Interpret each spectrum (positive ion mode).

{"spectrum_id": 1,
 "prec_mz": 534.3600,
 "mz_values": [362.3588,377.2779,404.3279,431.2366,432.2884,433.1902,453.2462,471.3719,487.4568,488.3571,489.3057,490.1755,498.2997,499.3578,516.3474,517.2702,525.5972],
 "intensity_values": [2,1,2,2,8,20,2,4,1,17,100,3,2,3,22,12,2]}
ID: Mass differences fit CH2O2 to 488.3571. Tentative formulas, best first: C27H52NO9+ 0.78. Top candidate: [M+H]+ of C27H51NO9. Assuming C27H52NO9+: main product ions: 489.3057 C25H45O9+, 488.3571 C26H50NO7+. RT 187 s.

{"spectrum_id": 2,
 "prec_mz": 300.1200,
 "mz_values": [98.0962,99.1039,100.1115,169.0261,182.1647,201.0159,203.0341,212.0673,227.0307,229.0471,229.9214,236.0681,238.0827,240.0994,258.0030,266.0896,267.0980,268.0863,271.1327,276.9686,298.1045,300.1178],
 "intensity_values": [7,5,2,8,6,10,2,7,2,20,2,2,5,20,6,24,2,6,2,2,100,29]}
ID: Mass differences fit C2H4O2 to 240.0994. Low-mass fragments fit 98.0962 C6H12N+. RT 145 s.

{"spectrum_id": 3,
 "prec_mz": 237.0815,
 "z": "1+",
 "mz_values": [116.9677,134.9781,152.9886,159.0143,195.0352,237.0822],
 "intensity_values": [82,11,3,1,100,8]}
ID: Probably not a sample metabolite as such: calcium adduct ion, CaC8H21O3S+. Confidence 0.93. RT 947 s.

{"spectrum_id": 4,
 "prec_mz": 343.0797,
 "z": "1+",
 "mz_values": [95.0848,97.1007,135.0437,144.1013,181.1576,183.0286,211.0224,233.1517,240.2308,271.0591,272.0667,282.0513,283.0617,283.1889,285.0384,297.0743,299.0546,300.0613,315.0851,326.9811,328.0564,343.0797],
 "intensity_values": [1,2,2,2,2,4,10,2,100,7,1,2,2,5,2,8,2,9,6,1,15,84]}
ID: Tentative composition C18H15O7+. RT 409 s.

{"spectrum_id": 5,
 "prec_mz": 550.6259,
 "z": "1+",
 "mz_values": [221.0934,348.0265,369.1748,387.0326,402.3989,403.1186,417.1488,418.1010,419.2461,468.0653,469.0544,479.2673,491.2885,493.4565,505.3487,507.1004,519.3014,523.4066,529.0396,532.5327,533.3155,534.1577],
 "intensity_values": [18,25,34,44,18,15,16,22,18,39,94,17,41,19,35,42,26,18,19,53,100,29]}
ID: Tentative composition C38H80N+. RT 201 s.

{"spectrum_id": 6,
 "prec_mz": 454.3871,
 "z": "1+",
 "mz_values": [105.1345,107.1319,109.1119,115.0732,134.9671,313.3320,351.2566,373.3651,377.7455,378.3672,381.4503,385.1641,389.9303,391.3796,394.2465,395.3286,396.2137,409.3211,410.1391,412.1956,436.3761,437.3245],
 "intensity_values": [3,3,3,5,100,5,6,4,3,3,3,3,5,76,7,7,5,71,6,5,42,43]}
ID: Tentative composition C27H52NO4+. RT 1546 s.

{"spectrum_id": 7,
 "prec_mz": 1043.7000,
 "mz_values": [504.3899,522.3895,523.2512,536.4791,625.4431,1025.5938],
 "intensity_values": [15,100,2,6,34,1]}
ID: Tentative composition C52H105N2O14P2+. Another ion of the same compound would help confirm this. Much of the strong signal is not assigned to this ion. RT 1018 s.

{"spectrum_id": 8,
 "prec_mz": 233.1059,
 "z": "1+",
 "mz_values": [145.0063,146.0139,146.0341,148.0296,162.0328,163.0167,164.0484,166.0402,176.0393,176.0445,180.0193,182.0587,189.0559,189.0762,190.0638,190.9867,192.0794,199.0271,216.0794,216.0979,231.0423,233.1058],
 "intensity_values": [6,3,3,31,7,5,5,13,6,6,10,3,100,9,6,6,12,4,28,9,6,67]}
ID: Mass differences fit NH3 to 216.0794. Tentative formulas, best first: C16H13N2+ 0.89; C8H17N4O2S+ 0.11. Top candidate: [M+H]+ of C16H12N2. Assuming C16H13N2+: main product ions: 216.0794 C16H10N+, 192.0794 C14H10N+, 190.0638 C14H8N+. RT 37 s.

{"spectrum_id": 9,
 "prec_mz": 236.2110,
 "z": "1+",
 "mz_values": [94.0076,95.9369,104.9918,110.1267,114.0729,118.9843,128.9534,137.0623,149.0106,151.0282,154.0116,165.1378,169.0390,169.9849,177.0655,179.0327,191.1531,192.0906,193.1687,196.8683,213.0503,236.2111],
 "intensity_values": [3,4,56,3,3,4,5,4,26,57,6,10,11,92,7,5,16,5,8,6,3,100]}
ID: Ion formula C14H26N3+; adduct and structure open. This scan alone may not settle the call. Much of the strong signal is not assigned to this ion. RT 201 s.

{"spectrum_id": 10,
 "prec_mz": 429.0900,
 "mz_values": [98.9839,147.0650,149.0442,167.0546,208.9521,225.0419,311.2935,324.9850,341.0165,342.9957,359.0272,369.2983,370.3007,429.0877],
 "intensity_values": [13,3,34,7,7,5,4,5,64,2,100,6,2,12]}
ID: Reads as siloxane background ion. Confidence 0.95. RT 1438 s.

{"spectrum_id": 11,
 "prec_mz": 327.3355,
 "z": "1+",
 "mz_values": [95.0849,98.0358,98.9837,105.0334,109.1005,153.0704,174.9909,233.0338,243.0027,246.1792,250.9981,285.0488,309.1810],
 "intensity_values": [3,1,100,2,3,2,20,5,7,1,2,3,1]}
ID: Tentative composition C20H43N2O+. The call may need more than this one scan. RT 1296 s.

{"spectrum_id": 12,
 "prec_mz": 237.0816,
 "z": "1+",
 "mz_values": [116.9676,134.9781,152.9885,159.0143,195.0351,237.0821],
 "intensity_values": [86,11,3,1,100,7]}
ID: Probably not a sample metabolite as such: calcium adduct ion, CaC8H21O3S+. Confidence 0.93. RT 1340 s.

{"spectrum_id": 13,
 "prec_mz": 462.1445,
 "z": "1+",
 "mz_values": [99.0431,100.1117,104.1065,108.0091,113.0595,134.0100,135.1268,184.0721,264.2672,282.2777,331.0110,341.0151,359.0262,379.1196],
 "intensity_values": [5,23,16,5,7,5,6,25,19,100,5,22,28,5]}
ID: Low-mass fragments fit 113.0595 C6H9O2+, 104.1065 C5H14NO+, 100.1117 C6H14N+. Often a marker: 104.1065 (choline); isomers are possible. RT 799 s.

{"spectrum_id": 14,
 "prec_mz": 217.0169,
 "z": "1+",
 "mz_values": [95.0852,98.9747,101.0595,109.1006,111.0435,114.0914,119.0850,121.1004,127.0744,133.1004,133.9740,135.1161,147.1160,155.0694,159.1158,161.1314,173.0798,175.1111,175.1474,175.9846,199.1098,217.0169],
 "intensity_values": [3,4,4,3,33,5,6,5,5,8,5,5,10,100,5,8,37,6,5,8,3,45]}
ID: Low-mass fragments fit 111.0435 C6H7O2+. RT 1307 s.

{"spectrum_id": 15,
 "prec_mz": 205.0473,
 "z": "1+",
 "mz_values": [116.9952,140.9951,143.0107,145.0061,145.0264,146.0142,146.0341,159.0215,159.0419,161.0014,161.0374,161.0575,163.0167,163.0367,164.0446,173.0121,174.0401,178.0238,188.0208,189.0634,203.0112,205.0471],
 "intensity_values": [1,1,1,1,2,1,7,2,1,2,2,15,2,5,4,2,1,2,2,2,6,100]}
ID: Mass differences fit NH3 to 188.0208, C2H2O to 163.0367, CO2 to 161.0575, C2H4O2 to 145.0264. Low-mass fragments fit 174.0401 C7H4N5O+. RT 88 s.

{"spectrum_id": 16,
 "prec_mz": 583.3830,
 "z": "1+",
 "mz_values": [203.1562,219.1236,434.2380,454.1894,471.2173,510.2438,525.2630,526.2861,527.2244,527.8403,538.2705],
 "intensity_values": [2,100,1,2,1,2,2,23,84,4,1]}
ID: Tentative composition C33H51N4O5+. Another ion of the same compound would help confirm this. Much of the strong signal is not assigned to this ion. RT 1178 s.

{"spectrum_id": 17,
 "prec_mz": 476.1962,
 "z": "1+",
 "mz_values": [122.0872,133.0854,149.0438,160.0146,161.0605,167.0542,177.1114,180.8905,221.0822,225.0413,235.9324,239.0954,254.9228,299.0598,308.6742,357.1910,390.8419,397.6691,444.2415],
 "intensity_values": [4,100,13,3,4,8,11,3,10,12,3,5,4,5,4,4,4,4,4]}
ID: Reads as siloxane background ion. Confidence 0.95. RT 228 s.

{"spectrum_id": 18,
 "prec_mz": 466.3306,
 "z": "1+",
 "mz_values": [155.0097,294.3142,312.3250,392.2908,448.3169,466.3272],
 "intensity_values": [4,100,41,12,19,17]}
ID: Tentative formulas, best first: C30H44NO3+ 0.51. Top candidate: [M+H]+ of C30H43NO3. RT 1399 s.

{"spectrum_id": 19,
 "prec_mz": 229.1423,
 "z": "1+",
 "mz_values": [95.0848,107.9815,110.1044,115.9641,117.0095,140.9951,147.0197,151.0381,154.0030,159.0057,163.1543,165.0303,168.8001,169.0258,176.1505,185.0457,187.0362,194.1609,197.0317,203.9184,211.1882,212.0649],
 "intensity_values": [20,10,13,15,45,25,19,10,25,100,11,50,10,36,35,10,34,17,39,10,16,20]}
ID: Ion formula C12H21O4+; adduct and structure open. Another ion of the same compound would help confirm this. RT 320 s.

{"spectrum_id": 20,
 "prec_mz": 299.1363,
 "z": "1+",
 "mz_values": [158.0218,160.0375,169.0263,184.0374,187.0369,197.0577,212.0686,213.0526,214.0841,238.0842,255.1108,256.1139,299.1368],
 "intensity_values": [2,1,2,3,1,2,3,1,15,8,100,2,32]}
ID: Tentative formulas, best first: C17H19N2O3+ 0.12. RT 10 s.

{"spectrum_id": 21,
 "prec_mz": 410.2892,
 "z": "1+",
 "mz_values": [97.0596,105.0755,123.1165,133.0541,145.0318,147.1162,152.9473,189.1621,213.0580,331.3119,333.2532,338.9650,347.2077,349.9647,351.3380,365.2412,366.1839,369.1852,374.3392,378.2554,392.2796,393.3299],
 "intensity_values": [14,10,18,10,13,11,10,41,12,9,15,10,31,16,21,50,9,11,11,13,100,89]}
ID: Mass differences fit H2O to 392.2796. Low-mass fragments fit 147.1162 C11H15+, 123.1165 C9H15+. RT 372 s.

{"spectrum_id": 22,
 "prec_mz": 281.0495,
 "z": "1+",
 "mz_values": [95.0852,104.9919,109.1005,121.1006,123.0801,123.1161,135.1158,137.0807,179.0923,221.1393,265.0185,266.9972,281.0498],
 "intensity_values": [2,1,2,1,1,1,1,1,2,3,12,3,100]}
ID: Low-mass fragments fit 123.0801 C8H11O+, 95.0852 C7H11+. RT 1361 s.

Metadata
Species: Mus musculus
MS platform: LTQ Orbitrap Velos
Run details: material: lung; time: 4 days; method: lipidomics LC-MS/MS positive mode, LTQ Orbitrap Velos
Data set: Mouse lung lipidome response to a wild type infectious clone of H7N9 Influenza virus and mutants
